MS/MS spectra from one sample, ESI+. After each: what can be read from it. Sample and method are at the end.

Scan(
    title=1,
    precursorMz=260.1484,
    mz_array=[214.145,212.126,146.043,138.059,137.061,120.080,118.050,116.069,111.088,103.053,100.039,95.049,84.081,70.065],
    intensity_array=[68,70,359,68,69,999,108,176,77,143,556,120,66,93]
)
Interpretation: Ion C12H22NO5+, likely [M+H]+ of C12H21NO5; structure open. Likely class: Carboxylic acids and derivatives. Retention time: 2.6 min.
Assigned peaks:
  m/z 70.065 C4H8N+
  m/z 84.081 C5H10N+
  m/z 95.049 C6H7O+
  m/z 100.039 C4H6NO2+
  m/z 103.053 C8H7+
  m/z 116.069 C5H10NO2+
  m/z 118.050 C4H8NO3+
  m/z 120.080 C8H10N+
  m/z 137.061 C8H9O2+
  m/z 146.043 C5H8NO4+
  m/z 212.126 C11H18NO3+ loss of CH4O2
  m/z 214.145 C11H20NO3+ loss of CH2O2

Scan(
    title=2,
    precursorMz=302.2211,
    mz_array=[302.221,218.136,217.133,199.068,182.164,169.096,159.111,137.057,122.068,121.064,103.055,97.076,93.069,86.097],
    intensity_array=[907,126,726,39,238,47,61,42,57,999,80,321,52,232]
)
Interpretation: Tentative formulas, best first: C18H28N3O+ (score 0.38, explains 73%). Low-mass fragments fit 86.097 C5H12N+. Commonly read as 86.097 (leucine or isoleucine immonium), though other structures fit. Retention time: 1.0 min.

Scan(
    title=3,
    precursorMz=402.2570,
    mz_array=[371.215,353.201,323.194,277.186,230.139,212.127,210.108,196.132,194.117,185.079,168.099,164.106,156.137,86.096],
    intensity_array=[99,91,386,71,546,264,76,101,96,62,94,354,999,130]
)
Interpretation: Low-mass fragments fit 86.096 C5H12N+. Retention time: 2.5 min.

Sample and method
Source: Homo sapiens
MS platform: maXis
Preparation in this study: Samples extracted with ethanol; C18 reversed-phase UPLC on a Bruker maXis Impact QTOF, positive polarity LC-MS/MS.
Material: feces
Clinical group: healthy late preterm infant
Method: C18 RP-UPLC maXis Impact positive mode
Accession: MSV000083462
